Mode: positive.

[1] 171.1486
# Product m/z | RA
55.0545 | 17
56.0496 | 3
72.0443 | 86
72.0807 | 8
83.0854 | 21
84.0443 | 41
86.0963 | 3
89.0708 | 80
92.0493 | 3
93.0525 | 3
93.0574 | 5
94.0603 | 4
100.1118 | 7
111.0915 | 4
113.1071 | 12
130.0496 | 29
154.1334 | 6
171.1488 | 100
Likely formula C9H18N2O ([M+H]+, ion C9H19N2O+). Confidence 0.80. Elutes at 5.3 min.
Annotated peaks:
- 55.0545 C4H7+
- 72.0443 C3H6NO+ (loss of C6H13N)
- 72.0807 C4H10N+ (loss of C5H9NO)
- 83.0854 C6H11+ (loss of C3H8N2O)
- 84.0443 C4H6NO+ (loss of C5H13N)
- 89.0708 C3H9N2O+ (loss of C6H10)
- 100.1118 C6H14N+ (loss of C3H5NO)
- 111.0915 C6H11N2+ (loss of C3H8O)
- 113.1071 C6H13N2+ (loss of C3H6O)
- 171.1488 C9H19N2O+ precursor

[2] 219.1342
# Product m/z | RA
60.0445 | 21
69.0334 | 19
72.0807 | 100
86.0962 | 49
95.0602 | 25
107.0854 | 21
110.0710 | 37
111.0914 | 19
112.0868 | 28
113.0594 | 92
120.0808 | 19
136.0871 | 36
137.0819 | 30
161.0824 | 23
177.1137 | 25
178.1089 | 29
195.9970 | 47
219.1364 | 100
Small ions: 137.0819 C6H9N4+, 113.0594 C6H9O2+, 112.0868 C5H10N3+, 111.0914 C6H11N2+, 110.0710 C5H8N3+, 107.0854 C8H11+, 86.0962 C5H12N+, 72.0807 C4H10N+, 69.0334 C4H5O+, 60.0445 C2H6NO+. Commonly read as 110.0710 (histidine immonium), 86.0962 (leucine or isoleucine immonium), though other structures fit. Elutes at 5.4 min.

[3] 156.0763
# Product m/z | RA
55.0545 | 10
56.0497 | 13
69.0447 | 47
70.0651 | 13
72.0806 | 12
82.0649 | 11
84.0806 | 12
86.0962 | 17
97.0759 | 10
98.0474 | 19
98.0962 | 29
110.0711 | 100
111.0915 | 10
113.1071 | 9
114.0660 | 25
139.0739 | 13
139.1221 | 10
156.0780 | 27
[M+H]+ of C6H9N3O2, probably histidine, NC(Cc1c[nH]cn1)C(=O)O. Confidence 0.72. Elutes at 5.4 min.
Chance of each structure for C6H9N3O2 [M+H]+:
- 72% histidine, NC(Cc1c[nH]cn1)C(=O)O
- 28% none of these
Annotated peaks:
- 55.0545 C4H7+
- 56.0497 C3H6N+
- 69.0447 C3H5N2+ (loss of C3H5NO2)
- 70.0651 C4H8N+ (loss of C2H2N2O2)
- 72.0806 C4H10N+ (loss of C2N2O2)
- 82.0649 C5H8N+ (loss of CH2N2O2)
- 84.0806 C5H10N+ (loss of CN2O2)
- 97.0759 C5H9N2+ (loss of CHNO2)
- 110.0711 C5H8N3+ histidine immonium
- 114.0660 C4H8N3O+ (loss of C2H2O)
- 139.0739 C6H9N3O+•
- 156.0780 C6H10N3O2+ precursor

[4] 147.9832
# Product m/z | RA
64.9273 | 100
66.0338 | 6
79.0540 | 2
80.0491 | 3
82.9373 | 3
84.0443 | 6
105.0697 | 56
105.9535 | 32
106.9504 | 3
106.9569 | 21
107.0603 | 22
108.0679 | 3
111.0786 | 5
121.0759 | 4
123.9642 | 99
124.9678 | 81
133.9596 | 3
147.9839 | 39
Likely inorganic or metal-containing ion. Confidence 0.80. Elutes at 5.4 min.

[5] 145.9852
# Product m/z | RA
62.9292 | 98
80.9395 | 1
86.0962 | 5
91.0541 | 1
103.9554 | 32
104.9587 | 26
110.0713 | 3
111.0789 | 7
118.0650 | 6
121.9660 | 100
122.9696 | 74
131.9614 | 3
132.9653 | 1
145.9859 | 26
Likely inorganic or metal-containing ion. Confidence 0.80. Elutes at 5.4 min.

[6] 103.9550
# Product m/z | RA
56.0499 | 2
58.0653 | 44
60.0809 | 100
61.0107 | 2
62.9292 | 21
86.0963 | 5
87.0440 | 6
No confident match or formula. Elutes at 5.4 min.

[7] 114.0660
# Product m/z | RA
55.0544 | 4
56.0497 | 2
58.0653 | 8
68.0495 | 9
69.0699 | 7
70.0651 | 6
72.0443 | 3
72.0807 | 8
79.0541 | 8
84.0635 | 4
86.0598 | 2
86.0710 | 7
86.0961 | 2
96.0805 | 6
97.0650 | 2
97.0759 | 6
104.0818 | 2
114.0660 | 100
Composition C4H8N3O+; not identified further. Possibly formed in the source. Elutes at 5.4 min.

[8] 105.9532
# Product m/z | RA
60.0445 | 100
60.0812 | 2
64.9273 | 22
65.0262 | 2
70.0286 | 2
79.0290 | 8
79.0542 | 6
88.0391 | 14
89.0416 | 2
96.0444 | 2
No annotation. Elutes at 5.4 min.

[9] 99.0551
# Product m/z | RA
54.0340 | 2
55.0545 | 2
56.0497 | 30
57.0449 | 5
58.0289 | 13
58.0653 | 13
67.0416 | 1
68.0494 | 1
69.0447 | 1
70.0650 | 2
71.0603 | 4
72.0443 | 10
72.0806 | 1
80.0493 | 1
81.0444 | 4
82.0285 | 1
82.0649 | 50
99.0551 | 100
Likely formula C4H6N2O ([M+H]+, ion C4H7N2O+). Elutes at 5.4 min.

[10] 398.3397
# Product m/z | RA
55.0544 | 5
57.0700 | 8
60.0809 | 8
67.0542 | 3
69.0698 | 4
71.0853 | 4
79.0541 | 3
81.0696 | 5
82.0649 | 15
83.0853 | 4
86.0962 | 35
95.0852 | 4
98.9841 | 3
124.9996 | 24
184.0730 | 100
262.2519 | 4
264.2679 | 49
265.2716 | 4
Small ions: 86.0962 C5H12N+, 82.0649 C5H8N+, 60.0809 C3H10N+, 57.0700 C4H9+. Elutes at 5.5 min.

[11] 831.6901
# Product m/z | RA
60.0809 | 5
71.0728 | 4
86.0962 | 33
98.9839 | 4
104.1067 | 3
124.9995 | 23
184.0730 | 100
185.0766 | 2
Tentative composition C47H96N2O7P+. Another ion of the same compound would help confirm this. Confidence 0.85. Elutes at 5.6 min.
Annotated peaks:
- 60.0809 C3H10N+
- 86.0962 C5H12N+
- 124.9995 C2H6O4P+
- 184.0730 C5H15NO4P+

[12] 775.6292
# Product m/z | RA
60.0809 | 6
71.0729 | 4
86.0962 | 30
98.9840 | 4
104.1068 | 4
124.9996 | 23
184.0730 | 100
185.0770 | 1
Likely the lipid SM 38:1;O3 (C43H88N2O7P, [M]+). Confidence 0.82. Elutes at 5.6 min.
Annotated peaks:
- 60.0809 C3H10N+
- 86.0962 C5H12N+
- 124.9996 C2H6O4P+
- 184.0730 C5H15NO4P+

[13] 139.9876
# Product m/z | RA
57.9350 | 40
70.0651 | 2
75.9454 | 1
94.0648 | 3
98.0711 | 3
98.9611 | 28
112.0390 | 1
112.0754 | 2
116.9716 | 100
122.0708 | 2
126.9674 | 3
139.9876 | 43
Likely inorganic or metal-containing ion. This scan alone may not settle the call. Confidence 0.78. Elutes at 5.6 min.

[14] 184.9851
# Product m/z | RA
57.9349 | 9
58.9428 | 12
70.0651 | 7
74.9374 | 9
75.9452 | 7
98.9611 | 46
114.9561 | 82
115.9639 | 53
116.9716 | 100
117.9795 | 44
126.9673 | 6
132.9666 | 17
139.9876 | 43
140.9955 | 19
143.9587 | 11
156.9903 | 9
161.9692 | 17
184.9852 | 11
Likely inorganic or metal-containing ion. Confidence 0.80. Elutes at 5.6 min.

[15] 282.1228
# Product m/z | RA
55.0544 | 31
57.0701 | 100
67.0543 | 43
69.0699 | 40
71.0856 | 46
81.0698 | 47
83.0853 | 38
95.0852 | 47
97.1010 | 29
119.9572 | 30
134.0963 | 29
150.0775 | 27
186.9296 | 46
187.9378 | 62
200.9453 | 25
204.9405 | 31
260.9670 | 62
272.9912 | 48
Tentative composition C16H16N3O2+. The call may need more than this one scan. Elutes at 5.7 min.

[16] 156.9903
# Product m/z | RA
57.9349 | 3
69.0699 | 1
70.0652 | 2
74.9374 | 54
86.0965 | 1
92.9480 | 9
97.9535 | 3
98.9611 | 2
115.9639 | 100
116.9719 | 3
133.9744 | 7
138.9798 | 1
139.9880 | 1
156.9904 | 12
Likely inorganic or metal-containing ion. Confidence 0.80. Elutes at 5.7 min.

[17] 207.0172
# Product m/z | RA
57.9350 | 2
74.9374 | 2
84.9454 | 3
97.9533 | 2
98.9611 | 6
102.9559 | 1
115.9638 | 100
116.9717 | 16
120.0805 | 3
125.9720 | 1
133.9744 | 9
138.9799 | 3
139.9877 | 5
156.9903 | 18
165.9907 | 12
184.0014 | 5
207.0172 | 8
Likely inorganic or metal-containing ion. Confidence 0.80. Elutes at 5.7 min.

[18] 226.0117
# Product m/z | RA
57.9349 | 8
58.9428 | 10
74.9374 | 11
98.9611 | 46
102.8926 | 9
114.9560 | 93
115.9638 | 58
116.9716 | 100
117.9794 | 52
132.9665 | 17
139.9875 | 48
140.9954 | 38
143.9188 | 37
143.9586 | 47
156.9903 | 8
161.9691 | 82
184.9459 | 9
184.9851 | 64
Likely inorganic or metal-containing ion. Confidence 0.80. Elutes at 5.7 min.

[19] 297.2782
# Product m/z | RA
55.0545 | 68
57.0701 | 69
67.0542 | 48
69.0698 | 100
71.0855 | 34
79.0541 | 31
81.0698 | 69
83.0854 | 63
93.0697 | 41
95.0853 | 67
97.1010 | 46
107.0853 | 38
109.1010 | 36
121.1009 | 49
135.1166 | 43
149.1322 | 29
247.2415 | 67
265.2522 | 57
A weak lead: FA 18:1 methyl ester, C19H36O2, [M+H]+. Confidence 0.65. Elutes at 5.7 min.
Annotated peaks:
- 55.0545 C4H7+
- 57.0701 C4H9+
- 67.0542 C5H7+
- 69.0698 C5H9+
- 71.0855 C5H11+
- 79.0541 C6H7+
- 81.0698 C6H9+
- 83.0854 C6H11+
- 93.0697 C7H9+
- 95.0853 C7H11+
- 97.1010 C7H13+
- 107.0853 C8H11+
- 109.1010 C8H13+
- 121.1009 C9H13+
- 135.1166 C10H15+
- 149.1322 C11H17+
- 247.2415 C18H31+ (loss of CH6O2)
- 265.2522 C18H33O+ (loss of CH4O)

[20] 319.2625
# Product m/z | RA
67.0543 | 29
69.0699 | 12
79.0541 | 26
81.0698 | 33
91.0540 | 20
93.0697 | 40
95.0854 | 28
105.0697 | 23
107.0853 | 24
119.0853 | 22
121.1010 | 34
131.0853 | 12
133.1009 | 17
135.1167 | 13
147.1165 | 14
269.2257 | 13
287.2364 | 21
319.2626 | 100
A weak lead: FA 20:3;O methyl ester, C21H36O3, [M+H-H2O]+. Confidence 0.74. Elutes at 5.7 min.
Annotated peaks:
- 67.0543 C5H7+
- 69.0699 C5H9+
- 79.0541 C6H7+
- 81.0698 C6H9+
- 91.0540 C7H7+
- 93.0697 C7H9+
- 95.0854 C7H11+
- 105.0697 C8H9+
- 107.0853 C8H11+
- 119.0853 C9H11+
- 121.1010 C9H13+
- 131.0853 C10H11+
- 133.1009 C10H13+
- 135.1167 C10H15+
- 147.1165 C11H15+
- 269.2257 C20H29+ (loss of CH6O2)
- 287.2364 C20H31O+ (loss of CH4O)
- 319.2626 C21H35O2+ precursor

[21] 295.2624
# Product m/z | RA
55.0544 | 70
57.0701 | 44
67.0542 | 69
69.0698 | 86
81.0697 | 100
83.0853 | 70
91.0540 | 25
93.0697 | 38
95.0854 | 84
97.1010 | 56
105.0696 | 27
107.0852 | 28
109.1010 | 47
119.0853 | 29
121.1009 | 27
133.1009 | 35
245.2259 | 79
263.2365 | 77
A weak lead: FA 18:1;O methyl ester, C19H36O3, [M+H-H2O]+. Confidence 0.66. Elutes at 5.8 min.
Annotated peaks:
- 55.0544 C4H7+
- 57.0701 C4H9+
- 67.0542 C5H7+
- 69.0698 C5H9+
- 81.0697 C6H9+
- 83.0853 C6H11+
- 91.0540 C7H7+
- 93.0697 C7H9+
- 95.0854 C7H11+
- 97.1010 C7H13+
- 105.0696 C8H9+
- 107.0852 C8H11+
- 109.1010 C8H13+
- 119.0853 C9H11+
- 121.1009 C9H13+
- 133.1009 C10H13+
- 245.2259 C18H29+ (loss of CH6O2)
- 263.2365 C18H31O+ (loss of CH4O)

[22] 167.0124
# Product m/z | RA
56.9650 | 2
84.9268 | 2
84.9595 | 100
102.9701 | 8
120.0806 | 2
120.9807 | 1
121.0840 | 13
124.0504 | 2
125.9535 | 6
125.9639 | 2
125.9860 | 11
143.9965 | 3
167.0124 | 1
Likely inorganic or metal-containing ion. Confidence 0.80. Elutes at 5.8 min.

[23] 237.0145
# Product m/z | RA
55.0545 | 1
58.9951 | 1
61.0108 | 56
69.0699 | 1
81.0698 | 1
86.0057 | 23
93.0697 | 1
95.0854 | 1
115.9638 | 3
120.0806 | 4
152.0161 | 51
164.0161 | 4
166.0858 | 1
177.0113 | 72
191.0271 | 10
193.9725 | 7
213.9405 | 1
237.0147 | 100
[M+H]+ of C10H8N2OS2; best candidate, uncertain: 2-(4,5-dihydro-1,3-thiazol-2-yl)-1,3-benzothiazol-6-ol, Oc1ccc2nc(C3=NCCS3)sc2c1. Likely class: Benzothiazoles. Confidence 0.51. Elutes at 5.8 min.
Chance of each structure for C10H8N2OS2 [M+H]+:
- 51% 2-(4,5-dihydro-1,3-thiazol-2-yl)-1,3-benzothiazol-6-ol, Oc1ccc2nc(C3=NCCS3)sc2c1
- 4% 2-(4,5-dihydro-1,3-thiazol-2-yl)-1,2-benzothiazol-3-one, O=c1c2ccccc2sn1C1=NCCS1
- 4% 2-(4,5-dihydro-1,3-thiazol-2-yl)-1,3-benzothiazol-4-ol, Oc1cccc2sc(C3=NCCS3)nc12
- 41% none of these
Annotated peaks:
- 61.0108 C2H5S+
- 86.0057 C3H4NS+
- 152.0161 C7H6NOS+ (loss of C3H3NS)
- 164.0161 C8H6NOS+ (loss of C2H3NS)
- 177.0113 C8H5N2OS+ (loss of C2H4S)
- 191.0271 C9H7N2OS+ (loss of CH2S)
- 237.0147 C10H9N2OS2+ precursor

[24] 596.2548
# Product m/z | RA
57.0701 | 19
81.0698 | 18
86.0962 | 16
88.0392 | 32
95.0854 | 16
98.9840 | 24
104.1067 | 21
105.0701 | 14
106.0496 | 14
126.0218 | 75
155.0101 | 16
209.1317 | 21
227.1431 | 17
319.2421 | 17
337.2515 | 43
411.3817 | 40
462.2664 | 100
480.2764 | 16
Tentative composition C26H46NO10S2+. Likely class: Steroids and steroid derivatives. Confidence 0.82. Elutes at 5.8 min.
Annotated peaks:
- 57.0701 C4H9+
- 81.0698 C6H9+
- 86.0962 C5H12N+
- 88.0392 C3H6NO2+
- 95.0854 C7H11+
- 104.1067 C5H14NO+
- 105.0701 C8H9+
- 106.0496 C3H8NO3+
- 126.0218 C2H8NO3S+
- 209.1317 C16H17+
- 227.1431 C16H19O+
- 319.2421 C24H31+
- 337.2515 C24H33O+

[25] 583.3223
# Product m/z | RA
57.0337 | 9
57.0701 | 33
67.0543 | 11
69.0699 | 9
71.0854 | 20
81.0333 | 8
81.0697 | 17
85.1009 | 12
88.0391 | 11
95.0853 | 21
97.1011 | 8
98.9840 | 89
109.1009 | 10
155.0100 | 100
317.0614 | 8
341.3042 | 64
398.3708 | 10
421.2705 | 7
Likely the lipid LPI 18:0 (C27H53O12P, [M+H-H2O]+). Confidence 0.85. Elutes at 5.8 min.
Annotated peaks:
- 57.0337 C3H5O+
- 57.0701 C4H9+
- 67.0543 C5H7+
- 69.0699 C5H9+
- 71.0854 C5H11+
- 81.0333 C5H5O+
- 81.0697 C6H9+
- 85.1009 C6H13+
- 95.0853 C7H11+
- 97.1011 C7H13+
- 98.9840 H4O4P+
- 109.1009 C8H13+
- 155.0100 C3H8O5P+
- 317.0614 C9H18O10P+
- 341.3042 C21H41O3+
- 421.2705 C21H42O6P+

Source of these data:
Source: Mus musculus
MS platform: Q Exactive
Material: stomach tissue
Time: 89 days
Method: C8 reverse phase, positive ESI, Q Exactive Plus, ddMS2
Stomach position: left
Health: Chagas disease (infected)
Data set: Mice GIMap Stomach Positive
